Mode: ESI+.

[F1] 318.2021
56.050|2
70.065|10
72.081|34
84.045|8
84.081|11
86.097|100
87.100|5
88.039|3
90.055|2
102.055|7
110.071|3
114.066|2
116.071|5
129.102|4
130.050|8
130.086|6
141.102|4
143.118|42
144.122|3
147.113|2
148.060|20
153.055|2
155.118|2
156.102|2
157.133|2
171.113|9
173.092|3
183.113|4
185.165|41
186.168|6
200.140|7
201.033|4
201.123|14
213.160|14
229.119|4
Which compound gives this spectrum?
Ion C14H28N3O5+, likely [M+H]+ of C14H27N3O5; structure open. Likely class: Polypeptides. A better scan would help confirm this. (p = 0.91). Eluted at 0.6 min.
Annotated peaks: 229.119: C10H17N2O4+ (loss of C4H11NO); 213.160: C11H21N2O2+; 201.123: C9H17N2O3+; 200.140: C9H18N3O2+; 185.165: C10H21N2O+; 183.113: C9H15N2O2+; 171.113: C8H15N2O2+; 148.060: C5H10NO4+; 143.118: C7H15N2O+; 130.086: C6H12NO2+; 130.050: C5H8NO3+; 116.071: C5H10NO2+; 102.055: C4H8NO2+; 86.097: C5H12N+; 84.081: C5H10N+; 84.045: C4H6NO+; 72.081: C4H10N+; 70.065: C4H8N+

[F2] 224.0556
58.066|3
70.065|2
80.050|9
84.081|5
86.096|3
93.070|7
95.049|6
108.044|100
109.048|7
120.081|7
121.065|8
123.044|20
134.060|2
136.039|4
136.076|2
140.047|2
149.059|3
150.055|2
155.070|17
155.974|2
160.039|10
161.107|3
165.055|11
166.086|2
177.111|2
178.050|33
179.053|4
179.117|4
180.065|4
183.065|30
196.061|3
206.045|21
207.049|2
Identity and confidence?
Ion C10H10NO5+, likely [M+H]+ of C10H9NO5; structure open. (p = 0.72). Eluted at 0.7 min.
Chance of each structure for C10H9NO5 [M+H]+: O=Cc1ccc2n1C(CC(=O)O)C(=O)OC2 (in silico), p=0.09; O=C1C=CC(=NC(CC(=O)O)C(=O)O)C=C1 (in silico), p=0.04; other, p=0.87
Annotated peaks: 206.045: C10H8NO4+ (loss of H2O); 178.050: C9H8NO3+ (loss of CH2O2); 165.055: C9H9O3+ (loss of CHNO2); 160.039: C9H6NO2+ (loss of CH2O2 + H2O); 136.039: C7H6NO2+ (loss of C3H4O3); 123.044: C7H7O2+; 121.065: C8H9O+; 108.044: C6H6NO+; 95.049: C6H7O+; 93.070: C7H9+; 80.050: C5H6N+

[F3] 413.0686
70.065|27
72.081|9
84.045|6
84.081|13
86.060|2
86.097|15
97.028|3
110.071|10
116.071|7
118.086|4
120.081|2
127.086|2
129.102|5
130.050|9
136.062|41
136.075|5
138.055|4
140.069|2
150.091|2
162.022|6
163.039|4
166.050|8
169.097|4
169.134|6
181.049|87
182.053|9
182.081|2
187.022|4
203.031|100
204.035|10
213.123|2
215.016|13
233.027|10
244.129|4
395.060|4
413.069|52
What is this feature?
Fragments with one fitting formula: 130.050 C5H8NO3+, 116.071 C5H10NO2+, 86.097 C5H12N+, 84.081 C5H10N+, 84.045 C4H6NO+, 72.081 C4H10N+, 70.065 C4H8N+. Often a marker: 70.065 (proline immonium); isomers are possible. Eluted at 0.7 min.

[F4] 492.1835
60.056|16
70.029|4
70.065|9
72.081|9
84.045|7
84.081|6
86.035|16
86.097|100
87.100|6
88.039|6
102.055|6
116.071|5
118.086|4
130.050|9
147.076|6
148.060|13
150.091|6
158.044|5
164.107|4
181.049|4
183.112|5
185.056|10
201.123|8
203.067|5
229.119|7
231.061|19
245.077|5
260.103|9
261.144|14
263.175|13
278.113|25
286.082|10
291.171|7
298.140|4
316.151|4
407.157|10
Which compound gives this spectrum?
Fragments with one fitting formula: 147.076 C5H11N2O3+, 130.050 C5H8NO3+, 116.071 C5H10NO2+, 102.055 C4H8NO2+, 88.039 C3H6NO2+, 86.097 C5H12N+, 84.081 C5H10N+, 84.045 C4H6NO+, 72.081 C4H10N+, 70.065 C4H8N+. Often a marker: 86.097 (leucine or isoleucine immonium); isomers are possible. Formula candidates: C19H30N3O12+ (96% of fragment height). Eluted at 0.7 min.

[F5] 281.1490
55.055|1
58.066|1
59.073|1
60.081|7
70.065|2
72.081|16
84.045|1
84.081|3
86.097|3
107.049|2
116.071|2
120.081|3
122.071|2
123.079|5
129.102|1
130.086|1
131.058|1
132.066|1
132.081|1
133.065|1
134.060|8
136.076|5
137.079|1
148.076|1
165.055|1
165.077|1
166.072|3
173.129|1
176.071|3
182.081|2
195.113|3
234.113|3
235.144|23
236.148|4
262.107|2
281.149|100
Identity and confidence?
Composition C14H21N2O4+; not identified further. Likely class: Carboxylic acids and derivatives. (p = 0.98). Eluted at 0.6 min.
Chance of each structure: C[N+](C)(C)CC(=O)NC(Cc1ccc(O)cc1)C(=O)O as [M]+, p=0.30; Val-Tyr, CC(C)C(N)C(=O)NC(Cc1ccc(O)cc1)C(=O)O as [M+H]+, p=0.09; other, p=0.61
Annotated peaks: 281.149: precursor; 235.144: C13H19N2O2+ (loss of CH2O2); 234.113: C13H16NO3+ (loss of CH5NO); 195.113: C10H15N2O2+ (loss of C4H6O2); 182.081: C9H12NO3+ (loss of C5H9NO); 176.071: C10H10NO2+; 165.055: C9H9O3+; 148.076: C9H10NO+; 136.076: C8H10NO+; 134.060: C8H8NO+; 133.065: C9H9O+; 120.081: C8H10N+; 116.071: C5H10NO2+; 107.049: C7H7O+; 86.097: C5H12N+; 84.081: C5H10N+; 72.081: C4H10N+; 70.065: C4H8N+; 60.081: C3H10N+; 58.066: C3H8N+; 55.055: C4H7+

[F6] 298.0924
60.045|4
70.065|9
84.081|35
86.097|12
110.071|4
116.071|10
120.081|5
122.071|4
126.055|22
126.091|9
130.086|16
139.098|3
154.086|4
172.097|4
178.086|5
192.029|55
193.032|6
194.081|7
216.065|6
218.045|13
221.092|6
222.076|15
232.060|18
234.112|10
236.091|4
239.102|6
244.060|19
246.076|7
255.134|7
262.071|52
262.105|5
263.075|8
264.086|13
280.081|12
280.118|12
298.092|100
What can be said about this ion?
Ion C13H16NO7+, likely [M+H]+ of C13H15NO7; structure open. (p = 0.85). Eluted at 0.7 min.
Annotated peaks: 298.092: precursor; 280.081: C13H14NO6+ (loss of H2O); 262.071: C13H12NO5+ (loss of 2 H2O); 244.060: C13H10NO4+ (loss of 3 H2O); 236.091: C12H14NO4+ (loss of CH2O3); 232.060: C12H10NO4+ (loss of CH6O3); 222.076: C11H12NO4+ (loss of C2H4O3); 218.045: C11H8NO4+ (loss of C2H8O3); 216.065: C12H10NO3+ (loss of CH6O4); 194.081: C10H12NO3+; 192.029: C9H6NO4+; 178.086: C10H12NO2+; 154.086: C8H12NO2+; 130.086: C6H12NO2+; 126.091: C7H12NO+; 126.055: C6H8NO2+; 120.081: C8H10N+; 116.071: C5H10NO2+; 86.097: C5H12N+; 84.081: C5H10N+; 70.065: C4H8N+; 60.045: C2H6NO+

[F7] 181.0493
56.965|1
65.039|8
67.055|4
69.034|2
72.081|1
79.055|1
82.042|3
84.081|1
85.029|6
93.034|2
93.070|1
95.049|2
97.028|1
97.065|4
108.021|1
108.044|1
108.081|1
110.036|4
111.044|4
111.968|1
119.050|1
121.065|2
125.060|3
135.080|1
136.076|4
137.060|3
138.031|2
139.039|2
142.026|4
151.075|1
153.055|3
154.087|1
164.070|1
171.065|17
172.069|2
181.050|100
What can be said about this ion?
[M+H-H2O]+ of C9H10O5; best candidate, uncertain: Syringic acid, COc1cc(C(=O)O)cc(OC)c1O. (p = 0.59). Eluted at 0.6 min.
Chance of each structure for C9H10O5 [M+H-H2O]+: Syringic acid, COc1cc(C(=O)O)cc(OC)c1O, p=0.59; 3-Hydroxy-4,5-dimethoxybenzoic acid, COc1cc(C(=O)O)cc(O)c1OC, p=0.03; other, p=0.38
Annotated peaks: 181.050: precursor; 153.055: C8H9O3+ (loss of CO); 142.026: C6H6O4+•; 139.039: C7H7O3+ (loss of C2H2O); 138.031: C7H6O3+•; 137.060: C8H9O2+ (loss of CO2); 125.060: C7H9O2+ (loss of C2O2); 119.050: C8H7O+ (loss of CH2O3); 111.044: C6H7O2+ (loss of C3H2O2); 110.036: C6H6O2+•; 97.065: C6H9O+ (loss of C3O3); 97.028: C5H5O2+ (loss of C4H4O2); 95.049: C6H7O+ (loss of C3H2O3); 93.070: C7H9+ (loss of C2O4); 93.034: C6H5O+ (loss of C3H4O3); 85.029: C4H5O2+ (loss of C5H4O2); 79.055: C6H7+; 69.034: C4H5O+; 67.055: C5H7+; 65.039: C5H5+

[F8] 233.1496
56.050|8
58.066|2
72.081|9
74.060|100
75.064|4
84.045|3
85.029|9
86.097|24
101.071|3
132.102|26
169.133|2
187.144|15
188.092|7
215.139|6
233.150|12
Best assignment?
Ion C10H21N2O4+, likely [M+H]+ of C10H20N2O4; structure open. Likely class: Carboxylic acids and derivatives. (p = 0.98). Eluted at 0.6 min.
Chance of each structure for C10H20N2O4 [M+H]+: Threonylleucine, CC(C)CC(NC(=O)C(N)C(C)O)C(=O)O, p=0.30; Thr-Ile, CCC(C)C(NC(=O)C(N)C(C)O)C(=O)O, p=0.10; other, p=0.60
Annotated peaks: 233.150: precursor; 215.139: C10H19N2O3+ (loss of H2O); 188.092: C8H14NO4+ (loss of C2H7N); 187.144: C9H19N2O2+ (loss of CH2O2); 132.102: C6H14NO2+; 86.097: C5H12N+; 85.029: C4H5O2+; 74.060: C3H8NO+; 72.081: C4H10N+; 56.050: C3H6N+

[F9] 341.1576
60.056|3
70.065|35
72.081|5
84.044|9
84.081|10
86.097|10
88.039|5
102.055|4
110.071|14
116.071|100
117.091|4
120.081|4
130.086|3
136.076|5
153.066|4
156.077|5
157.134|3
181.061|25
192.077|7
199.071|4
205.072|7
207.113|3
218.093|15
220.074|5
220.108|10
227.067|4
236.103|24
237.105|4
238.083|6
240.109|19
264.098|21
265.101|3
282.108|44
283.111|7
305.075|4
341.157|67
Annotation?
Fragments with one fitting formula: 116.071 C5H10NO2+, 88.039 C3H6NO2+, 86.097 C5H12N+, 84.081 C5H10N+, 84.044 C4H6NO+, 70.065 C4H8N+. Often a marker: 70.065 (proline immonium); isomers are possible. Eluted at 0.6 min.

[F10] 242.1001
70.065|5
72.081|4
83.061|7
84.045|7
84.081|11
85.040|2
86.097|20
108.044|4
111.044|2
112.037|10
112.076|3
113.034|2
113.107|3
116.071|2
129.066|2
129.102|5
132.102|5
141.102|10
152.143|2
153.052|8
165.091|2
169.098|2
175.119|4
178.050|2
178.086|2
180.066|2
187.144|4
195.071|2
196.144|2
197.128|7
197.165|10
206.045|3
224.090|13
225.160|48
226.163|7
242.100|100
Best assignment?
Composition C9H17NNaO5+; not identified further. Eluted at 0.6 min.

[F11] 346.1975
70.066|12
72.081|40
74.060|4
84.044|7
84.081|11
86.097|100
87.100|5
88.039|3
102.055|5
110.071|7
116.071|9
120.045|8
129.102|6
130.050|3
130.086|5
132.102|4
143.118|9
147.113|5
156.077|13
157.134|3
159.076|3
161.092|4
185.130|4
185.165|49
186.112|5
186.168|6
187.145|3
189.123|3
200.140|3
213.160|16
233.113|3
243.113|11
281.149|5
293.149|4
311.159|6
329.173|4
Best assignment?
Ion C15H28N3O6+, likely [M+H]+ of C15H27N3O6; structure open. Likely class: Polypeptides. (p = 0.94). Eluted at 0.6 min.
Chance of each structure for C15H27N3O6 [M+H]+: Val-Leu-Asp, CC(C)CC(NC(=O)C(N)C(C)C)C(=O)NC(CC(=O)O)C(=O)O, p=0.11; Val-Ile-Asp, CCC(C)C(NC(=O)C(N)C(C)C)C(=O)NC(CC(=O)O)C(=O)O, p=0.05; Leu-Val-Asp, CC(C)CC(N)C(=O)NC(C(=O)NC(CC(=O)O)C(=O)O)C(C)C, p=0.03; other, p=0.81
Annotated peaks: 311.159: C15H23N2O5+ (loss of H2O + NH3); 293.149: C15H21N2O4+ (loss of 2 H2O + NH3); 281.149: C14H21N2O4+ (loss of CH7NO2); 243.113: C14H15N2O2+; 213.160: C11H21N2O2+; 186.112: C9H16NO3+; 185.165: C10H21N2O+; 156.077: C6H10N3O2+; 147.113: C6H15N2O2+; 143.118: C7H15N2O+; 130.086: C6H12NO2+; 129.102: C6H13N2O+; 120.045: C7H6NO+; 116.071: C5H10NO2+; 110.071: C5H8N3+; 102.055: C4H8NO2+; 86.097: C5H12N+; 84.081: C5H10N+; 84.044: C4H6NO+; 72.081: C4H10N+; 70.066: C4H8N+

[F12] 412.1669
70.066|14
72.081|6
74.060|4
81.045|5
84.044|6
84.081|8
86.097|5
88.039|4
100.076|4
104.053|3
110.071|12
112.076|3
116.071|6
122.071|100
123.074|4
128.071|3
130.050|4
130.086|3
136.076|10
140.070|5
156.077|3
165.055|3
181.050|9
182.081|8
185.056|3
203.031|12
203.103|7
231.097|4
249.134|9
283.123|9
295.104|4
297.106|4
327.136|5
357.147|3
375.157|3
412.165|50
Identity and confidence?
Fragments with one fitting formula: 116.071 C5H10NO2+, 84.081 C5H10N+, 84.044 C4H6NO+, 81.045 C4H5N2+, 72.081 C4H10N+, 70.066 C4H8N+. Eluted at 0.6 min.

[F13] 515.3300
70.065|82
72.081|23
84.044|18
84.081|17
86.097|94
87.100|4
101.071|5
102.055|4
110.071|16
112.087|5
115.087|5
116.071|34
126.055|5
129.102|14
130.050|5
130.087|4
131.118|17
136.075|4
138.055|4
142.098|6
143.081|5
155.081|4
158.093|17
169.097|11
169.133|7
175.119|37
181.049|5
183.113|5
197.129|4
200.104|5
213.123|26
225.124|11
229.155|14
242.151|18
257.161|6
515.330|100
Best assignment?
Ion formula probably C22H43N8O6+. (p = 0.52). Eluted at 0.7 min.
Annotated peaks: 515.330: precursor; 257.161: C11H21N4O3+; 242.151: C11H20N3O3+; 229.155: C11H21N2O3+; 225.124: C11H17N2O3+; 213.123: C10H17N2O3+; 200.104: C8H14N3O3+; 197.129: C10H17N2O2+; 183.113: C9H15N2O2+; 181.049: C9H9O4+; 175.119: C6H15N4O2+; 169.133: C9H17N2O+; 169.097: C8H13N2O2+; 158.093: C6H12N3O2+; 155.081: C7H11N2O2+; 143.081: C6H11N2O2+; 142.098: C6H12N3O+; 136.075: C8H10NO+; 131.118: C6H15N2O+; 130.050: C5H8NO3+; 129.102: C6H13N2O+; 126.055: C6H8NO2+; 116.071: C5H10NO2+; 115.087: C5H11N2O+; 112.087: C5H10N3+; 110.071: C5H8N3+; 102.055: C4H8NO2+; 101.071: C4H9N2O+; 86.097: C5H12N+; 84.081: C5H10N+; 84.044: C4H6NO+; 72.081: C4H10N+; 70.065: C4H8N+

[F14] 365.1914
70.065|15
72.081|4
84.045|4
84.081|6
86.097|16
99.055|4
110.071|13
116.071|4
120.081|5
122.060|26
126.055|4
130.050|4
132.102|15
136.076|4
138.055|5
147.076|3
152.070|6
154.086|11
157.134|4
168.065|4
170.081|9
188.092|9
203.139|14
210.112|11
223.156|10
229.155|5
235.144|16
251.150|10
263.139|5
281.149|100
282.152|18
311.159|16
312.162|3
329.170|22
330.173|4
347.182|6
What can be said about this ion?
Ion C15H29N2O8+, likely [M+H]+ of C15H28N2O8; structure open. (p = 0.80). Eluted at 0.6 min.
Annotated peaks: 347.182: C15H27N2O7+ (loss of H2O); 329.170: C15H25N2O6+ (loss of 2 H2O); 311.159: C15H23N2O5+ (loss of 3 H2O); 281.149: C14H21N2O4+ (loss of CH8O4); 263.139: C14H19N2O3+; 251.150: C11H23O6+; 235.144: C13H19N2O2+; 229.155: C11H21N2O3+; 223.156: C13H21NO2+•; 203.139: C9H19N2O3+; 188.092: C8H14NO4+; 170.081: C8H12NO3+; 154.086: C8H12NO2+; 152.070: C8H10NO2+; 138.055: C7H8NO2+; 136.076: C8H10NO+; 132.102: C6H14NO2+; 130.050: C5H8NO3+; 126.055: C6H8NO2+; 122.060: C7H8NO+; 120.081: C8H10N+; 86.097: C5H12N+; 84.081: C5H10N+; 72.081: C4H10N+; 70.065: C4H8N+

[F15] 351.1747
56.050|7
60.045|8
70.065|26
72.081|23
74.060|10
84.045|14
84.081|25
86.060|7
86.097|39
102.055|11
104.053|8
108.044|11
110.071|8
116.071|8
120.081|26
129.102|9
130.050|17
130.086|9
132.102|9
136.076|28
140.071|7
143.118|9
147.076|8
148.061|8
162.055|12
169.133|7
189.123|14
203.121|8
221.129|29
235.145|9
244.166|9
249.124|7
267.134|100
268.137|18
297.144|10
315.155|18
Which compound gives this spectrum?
Ion C14H27N2O8+, likely [M+H]+ of C14H26N2O8; structure open. Likely class: Carboxylic acids and derivatives. (p = 0.84). Eluted at 0.6 min.
Chance of each structure for C14H26N2O8 [M+H]+: CC(C)CC(NC(=O)CNCC(=O)C(O)C(O)C(O)CO)C(=O)O (in silico), p=0.10; CCC(C)C(NC(=O)CNCC(=O)C(O)C(O)C(O)CO)C(=O)O (in silico), p=0.03; other, p=0.87
Annotated peaks: 315.155: C14H23N2O6+ (loss of 2 H2O); 297.144: C14H21N2O5+ (loss of 3 H2O); 267.134: C13H19N2O4+ (loss of CH8O4); 249.124: C13H17N2O3+; 235.145: C13H19N2O2+; 221.129: C12H17N2O2+; 189.123: C8H17N2O3+; 169.133: C9H17N2O+; 162.055: C9H8NO2+; 148.061: C5H10NO4+; 147.076: C5H11N2O3+; 143.118: C7H15N2O+; 140.071: C7H10NO2+; 136.076: C8H10NO+; 132.102: C6H14NO2+; 130.086: C6H12NO2+; 130.050: C5H8NO3+; 129.102: C6H13N2O+; 120.081: C8H10N+; 116.071: C5H10NO2+; 108.044: C6H6NO+; 102.055: C4H8NO2+; 86.097: C5H12N+; 86.060: C4H8NO+; 84.081: C5H10N+; 84.045: C4H6NO+; 74.060: C3H8NO+; 72.081: C4H10N+; 70.065: C4H8N+; 60.045: C2H6NO+; 56.050: C3H6N+

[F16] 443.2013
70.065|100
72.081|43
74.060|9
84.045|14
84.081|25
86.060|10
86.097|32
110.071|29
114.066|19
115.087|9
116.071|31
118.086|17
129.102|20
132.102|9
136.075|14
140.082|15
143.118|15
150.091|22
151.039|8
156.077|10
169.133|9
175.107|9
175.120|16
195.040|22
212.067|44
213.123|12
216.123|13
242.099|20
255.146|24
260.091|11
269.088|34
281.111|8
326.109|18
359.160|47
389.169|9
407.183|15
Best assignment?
Ion formula probably C18H32N2NaO9+. Another ion of the same compound would help confirm this. (p = 0.64). Eluted at 0.6 min.
Annotated peaks: 326.109: C12H19N2NaO7+•; 281.111: C11H18N2NaO5+; 269.088: C9H17O9+; 260.091: C11H16O7+•; 255.146: C13H21NO4+•; 242.099: C9H17NNaO5+; 216.123: C10H18NO4+; 213.123: C10H17N2O3+; 195.040: C8H7N2O4+; 175.120: C9H16N2Na+; 175.107: C7H15N2O3+; 169.133: C9H17N2O+; 151.039: C8H7O3+; 150.091: C9H12NO+; 143.118: C7H15N2O+; 136.075: C8H10NO+; 132.102: C6H14NO2+; 129.102: C6H13N2O+; 118.086: C5H12NO2+; 116.071: C5H10NO2+; 115.087: C5H11N2O+; 86.097: C5H12N+; 86.060: C4H8NO+; 84.081: C5H10N+; 84.045: C4H6NO+; 74.060: C3H8NO+; 72.081: C4H10N+; 70.065: C4H8N+

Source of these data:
Sample origin: Mus musculus
Acquired on: Q Exactive
Study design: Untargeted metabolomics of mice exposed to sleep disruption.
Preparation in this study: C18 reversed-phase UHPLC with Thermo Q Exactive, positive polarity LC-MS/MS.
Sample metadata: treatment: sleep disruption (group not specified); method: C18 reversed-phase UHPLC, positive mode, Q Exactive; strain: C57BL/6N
Project: ONR MouseStudy
Repository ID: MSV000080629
